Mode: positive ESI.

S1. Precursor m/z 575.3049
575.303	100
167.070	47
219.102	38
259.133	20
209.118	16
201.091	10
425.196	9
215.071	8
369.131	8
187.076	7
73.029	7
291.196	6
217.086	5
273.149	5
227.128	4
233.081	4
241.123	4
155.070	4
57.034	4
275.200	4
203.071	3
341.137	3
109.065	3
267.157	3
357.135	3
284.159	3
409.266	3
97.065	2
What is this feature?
Low-mass fragments fit 109.065 C7H9O+, 73.029 C3H5O2+, 57.034 C3H5O+. Formula: undetermined. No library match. Retention 6.4 min.

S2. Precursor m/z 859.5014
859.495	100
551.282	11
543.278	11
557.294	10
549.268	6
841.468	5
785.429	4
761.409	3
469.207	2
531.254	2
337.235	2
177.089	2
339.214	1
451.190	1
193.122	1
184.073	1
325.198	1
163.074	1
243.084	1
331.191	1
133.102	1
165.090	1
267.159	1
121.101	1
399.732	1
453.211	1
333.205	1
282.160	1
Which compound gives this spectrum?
Low-mass fragments fit 133.102 C10H13+, 121.101 C9H13+. Formula: undetermined. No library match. Retention 8.1 min.

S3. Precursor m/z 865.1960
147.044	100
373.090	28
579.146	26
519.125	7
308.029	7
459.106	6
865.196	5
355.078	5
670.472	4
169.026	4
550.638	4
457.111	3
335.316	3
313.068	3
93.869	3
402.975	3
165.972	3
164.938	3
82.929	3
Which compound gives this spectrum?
Best ion formula, uncertain: C45H37O18+. Retention 7.0 min.
Peaks:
- 865.196 C45H37O18+ (precursor)
- 579.146 C37H23O7+
- 519.125 C35H19O5+
- 147.044 C9H7O2+

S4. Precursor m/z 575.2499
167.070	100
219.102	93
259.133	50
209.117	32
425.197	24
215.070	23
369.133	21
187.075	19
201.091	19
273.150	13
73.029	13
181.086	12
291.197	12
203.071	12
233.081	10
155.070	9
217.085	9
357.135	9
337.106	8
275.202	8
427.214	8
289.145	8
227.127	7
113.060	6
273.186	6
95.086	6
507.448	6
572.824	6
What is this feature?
Best ion formula, uncertain: C30H39O11+. Retention 6.4 min.
Peaks:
- 427.214 C25H31O6+
- 425.197 C25H29O6+
- 369.133 C21H21O6+
- 357.135 C20H21O6+
- 291.197 C18H27O3+
- 289.145 C17H21O4+
- 275.202 C18H27O2+
- 273.186 C18H25O2+
- 273.150 C17H21O3+
- 259.133 C16H19O3+
- 233.081 C13H13O4+
- 227.127 C12H19O4+
- 219.102 C13H15O3+
- 215.070 C13H11O3+
- 209.117 C12H17O3+
- 203.071 C12H11O3+
- 201.091 C13H13O2+
- 187.075 C12H11O2+
- 181.086 C10H13O3+
- 167.070 C9H11O3+
- 155.070 C8H11O3+
- 113.060 C6H9O2+
- 95.086 C7H11+
- 73.029 C3H5O2+

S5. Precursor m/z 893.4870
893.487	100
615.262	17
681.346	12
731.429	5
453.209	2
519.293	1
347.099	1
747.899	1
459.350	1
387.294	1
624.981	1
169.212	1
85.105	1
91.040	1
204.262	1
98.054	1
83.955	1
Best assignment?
Best ion formula, uncertain: C45H74NaO16+. A better scan would help confirm this. Retention 8.4 min.
Peaks:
- 893.487 C45H74NaO16+ (precursor)
- 615.262 C27H44NaO14+
- 519.293 C27H44NaO8+
- 459.350 C29H47O4+
- 347.099 C14H19O10+
- 91.040 C3H7O3+

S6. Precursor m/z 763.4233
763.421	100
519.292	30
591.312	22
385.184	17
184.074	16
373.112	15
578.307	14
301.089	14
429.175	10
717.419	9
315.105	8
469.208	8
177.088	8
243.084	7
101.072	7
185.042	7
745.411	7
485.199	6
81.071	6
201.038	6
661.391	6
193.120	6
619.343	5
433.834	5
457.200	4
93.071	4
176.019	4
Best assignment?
Precursor loses H2O to 745.411, CH2O2 to 717.419. Low-mass fragments fit 101.072 C4H9N2O+, 93.071 C7H9+, 81.071 C6H9+. Formula: undetermined. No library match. Retention 8.2 min.

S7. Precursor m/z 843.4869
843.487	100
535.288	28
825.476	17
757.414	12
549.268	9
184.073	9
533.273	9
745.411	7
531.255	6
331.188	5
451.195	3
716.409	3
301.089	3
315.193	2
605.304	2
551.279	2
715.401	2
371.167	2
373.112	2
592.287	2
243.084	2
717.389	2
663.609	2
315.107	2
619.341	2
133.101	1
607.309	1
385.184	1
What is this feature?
Precursor loses H2O to 825.476. Low-mass fragments fit 133.101 C10H13+. Formula: undetermined. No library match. Retention 8.4 min.

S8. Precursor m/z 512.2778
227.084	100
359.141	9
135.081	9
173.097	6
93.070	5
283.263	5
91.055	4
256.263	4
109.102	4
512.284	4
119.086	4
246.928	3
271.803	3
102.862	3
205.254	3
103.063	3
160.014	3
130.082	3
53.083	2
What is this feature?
Ion C27H43ClNO6+, likely [M+NH4]+ of C27H39ClO6; structure open. Retention 8.0 min.
Peaks:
- 512.284 C27H43ClNO6+ (precursor)
- 283.263 C18H35O2+
- 227.084 C12H16ClO2+
- 173.097 C12H13O+
- 135.081 C9H11O+
- 93.070 C7H9+
- 91.055 C7H7+
Candidates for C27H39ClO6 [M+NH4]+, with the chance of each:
- CCCCOCCOCC(O)COc1ccc(C(C)(C)c2ccc(OCC(O)CCl)cc2)cc1 (in silico), p=19%
- none of these, p=81%

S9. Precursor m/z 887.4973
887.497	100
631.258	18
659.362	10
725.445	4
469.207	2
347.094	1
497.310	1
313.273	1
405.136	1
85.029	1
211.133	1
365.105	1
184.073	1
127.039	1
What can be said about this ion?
Ion C43H76NaO17+, likely [M+Na]+ of C43H76O17; structure open. This ion alone may not settle the call. Retention 8.4 min.
Peaks:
- 887.497 C43H76NaO17+ (precursor)
- 725.445 C37H66NaO12+
- 631.258 C27H44NaO15+
- 405.136 C15H26NaO11+
- 347.094 C12H20NaO10+
- 313.273 C19H37O3+

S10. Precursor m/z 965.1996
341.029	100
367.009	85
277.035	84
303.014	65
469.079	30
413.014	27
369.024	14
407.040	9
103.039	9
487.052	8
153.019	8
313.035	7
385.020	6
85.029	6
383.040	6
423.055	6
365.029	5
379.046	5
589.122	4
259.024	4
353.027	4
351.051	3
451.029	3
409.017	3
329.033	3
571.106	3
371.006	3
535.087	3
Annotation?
Low-mass fragments fit 103.039 C4H7O3+, 85.029 C4H5O2+. Formula: undetermined. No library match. Retention 6.7 min.

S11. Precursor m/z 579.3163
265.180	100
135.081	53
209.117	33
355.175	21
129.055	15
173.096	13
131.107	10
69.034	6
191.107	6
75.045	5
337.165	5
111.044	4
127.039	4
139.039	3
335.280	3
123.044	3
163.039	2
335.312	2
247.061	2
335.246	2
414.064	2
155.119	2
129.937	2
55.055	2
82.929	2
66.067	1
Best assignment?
Tentative formulas, best first: C31H47O10+ 0.80. Assuming C31H47O10+: peaks explained: 355.175 C18H27O7+, 337.165 C18H25O6+, 265.180 C16H25O3+, 209.117 C12H17O3+, 191.107 C12H15O2+, 173.096 C12H13O+, 135.081 C9H11O+, 131.107 C7H15O2+, 129.055 C6H9O3+, 111.044 C6H7O2+, 75.045 C3H7O2+, 69.034 C4H5O+. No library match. Retention 6.9 min.

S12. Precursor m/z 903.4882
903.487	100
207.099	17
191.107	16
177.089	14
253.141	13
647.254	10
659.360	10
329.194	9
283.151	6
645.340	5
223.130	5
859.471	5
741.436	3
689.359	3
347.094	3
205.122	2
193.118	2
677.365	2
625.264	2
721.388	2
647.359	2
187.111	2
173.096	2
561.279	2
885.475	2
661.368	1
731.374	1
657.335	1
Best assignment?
Precursor loses C6H10O5 to 741.436. Formula: undetermined. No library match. Retention 8.3 min.

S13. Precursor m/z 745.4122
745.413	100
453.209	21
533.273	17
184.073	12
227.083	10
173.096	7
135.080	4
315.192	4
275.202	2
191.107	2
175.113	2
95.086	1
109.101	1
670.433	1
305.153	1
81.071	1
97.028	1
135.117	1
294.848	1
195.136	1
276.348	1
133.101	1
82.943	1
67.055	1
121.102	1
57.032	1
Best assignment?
Low-mass fragments fit 135.117 C10H15+, 109.101 C8H13+, 95.086 C7H11+, 81.071 C6H9+. Tentative formulas, best first: C39H62NaO12+ 0.14. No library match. Retention 8.0 min.

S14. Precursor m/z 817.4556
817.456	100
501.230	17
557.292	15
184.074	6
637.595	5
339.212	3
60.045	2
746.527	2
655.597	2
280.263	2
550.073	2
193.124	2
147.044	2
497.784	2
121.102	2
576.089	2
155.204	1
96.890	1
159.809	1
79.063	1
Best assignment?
Low-mass fragments fit 121.102 C9H13+, 60.045 C2H6NO+. Formula: undetermined. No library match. Retention 7.5 min.

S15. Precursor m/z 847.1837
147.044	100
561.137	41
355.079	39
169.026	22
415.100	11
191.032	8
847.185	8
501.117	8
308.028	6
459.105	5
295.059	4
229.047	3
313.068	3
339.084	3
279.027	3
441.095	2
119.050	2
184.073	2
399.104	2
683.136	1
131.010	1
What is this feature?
[M+Na]+ of C43H36O17; a weak lead is CC(=O)OC1C(COC(=O)C=Cc2ccc(O)cc2)OC(Oc2c(-c3ccc(O)cc3)oc3cc(O)cc(O)c3c2=O)C(OC(=O)C=Cc2ccc(O)cc2)C1OC(C)=O or something close to it. Likely class: Flavonoids. Retention 7.4 min.
Peaks:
- 847.185 C43H36NaO17+ (precursor)
- 459.105 C24H20NaO8+
- 415.100 C19H20NaO9+
- 355.079 C17H16NaO7+
- 191.032 C8H8NaO4+
- 169.026 C9H6NaO2+
- 147.044 C9H7O2+
Candidates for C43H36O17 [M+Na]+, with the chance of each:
- CC(=O)OC1C(COC(=O)C=Cc2ccc(O)cc2)OC(Oc2c(-c3ccc(O)cc3)oc3cc(O)cc(O)c3c2=O)C(OC(=O)C=Cc2ccc(O)cc2)C1OC(C)=O, p=31%
- CC(=O)OC1C(Oc2c(-c3ccc(O)cc3)oc3cc(O)cc(O)c3c2=O)OC(COC(=O)C=Cc2ccc(O)cc2)C(OC(=O)C=Cc2ccc(O)cc2)C1OC(C)=O, p=25%
- CC(=O)OCC1OC(Oc2c(-c3ccc(O)cc3)oc3cc(O)cc(O)c3c2=O)C(OC(=O)C=Cc2ccc(O)cc2)C(OC(C)=O)C1OC(=O)C=Cc1ccc(O)cc1, p=10%
- none of these, p=34%

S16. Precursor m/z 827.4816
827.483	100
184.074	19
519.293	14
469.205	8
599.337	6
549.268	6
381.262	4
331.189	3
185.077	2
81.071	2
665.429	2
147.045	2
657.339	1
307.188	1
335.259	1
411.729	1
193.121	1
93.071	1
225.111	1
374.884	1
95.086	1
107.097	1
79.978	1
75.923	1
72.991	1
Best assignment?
Low-mass fragments fit 93.071 C7H9+, 81.071 C6H9+. Formula: undetermined. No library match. Retention 7.8 min.

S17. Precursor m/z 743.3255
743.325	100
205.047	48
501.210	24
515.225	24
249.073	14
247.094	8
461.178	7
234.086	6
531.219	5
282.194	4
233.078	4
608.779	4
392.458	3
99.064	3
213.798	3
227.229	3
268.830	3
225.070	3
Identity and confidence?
Tentative formulas, best first: C37H52NaO14+ 0.41. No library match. Retention 6.9 min.

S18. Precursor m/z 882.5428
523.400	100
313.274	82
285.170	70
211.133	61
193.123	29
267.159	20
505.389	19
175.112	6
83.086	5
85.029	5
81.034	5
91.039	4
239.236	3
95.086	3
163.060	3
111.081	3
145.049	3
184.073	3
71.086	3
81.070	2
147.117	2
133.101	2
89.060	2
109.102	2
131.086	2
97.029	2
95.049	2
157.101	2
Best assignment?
Ion C43H80NO17+, likely [M+NH4]+ of C43H76O17; structure open. Retention 8.4 min.
Peaks:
- 523.400 C31H55O6+
- 505.389 C31H53O5+
- 313.274 C19H37O3+
- 285.170 C15H25O5+
- 267.159 C15H23O4+
- 211.133 C12H19O3+
- 193.123 C12H17O2+
- 175.112 C12H15O+
- 85.029 C4H5O2+
- 83.086 C6H11+
- 81.034 C5H5O+

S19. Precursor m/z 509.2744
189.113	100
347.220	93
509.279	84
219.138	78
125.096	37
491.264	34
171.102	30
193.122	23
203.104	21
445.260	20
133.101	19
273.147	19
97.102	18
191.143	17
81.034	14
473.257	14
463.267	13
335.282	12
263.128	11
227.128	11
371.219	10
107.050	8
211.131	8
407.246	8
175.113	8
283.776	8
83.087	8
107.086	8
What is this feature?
Precursor loses H2O to 491.264, CH2O2 + H2O to 445.260. Low-mass fragments fit 171.102 C9H15O3+, 133.101 C10H13+, 125.096 C8H13O+, 107.086 C8H11+, 107.050 C7H7O+, 97.102 C7H13+, 83.087 C6H11+, 81.034 C5H5O+. Tentative formulas, best first: C28H37N4O5+ 0.12. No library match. Retention 6.8 min.

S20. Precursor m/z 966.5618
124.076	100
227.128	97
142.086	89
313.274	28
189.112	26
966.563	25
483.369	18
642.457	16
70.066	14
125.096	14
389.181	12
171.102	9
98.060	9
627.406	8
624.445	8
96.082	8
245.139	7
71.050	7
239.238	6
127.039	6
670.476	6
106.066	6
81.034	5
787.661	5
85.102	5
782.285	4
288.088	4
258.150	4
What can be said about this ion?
Precursor loses C12H20O10 to 642.457. Low-mass fragments fit 124.076 C7H10NO+, 106.066 C7H8N+, 98.060 C5H8NO+, 96.082 C6H10N+, 81.034 C5H5O+, 71.050 C4H7O+, 70.066 C4H8N+. Formula: undetermined. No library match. Retention 7.4 min.

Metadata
Sample origin: Quercus velutina
MS platform: Orbitrap Fusion
Setting: botanical garden, adult live plants
Material: leaf
Dataset: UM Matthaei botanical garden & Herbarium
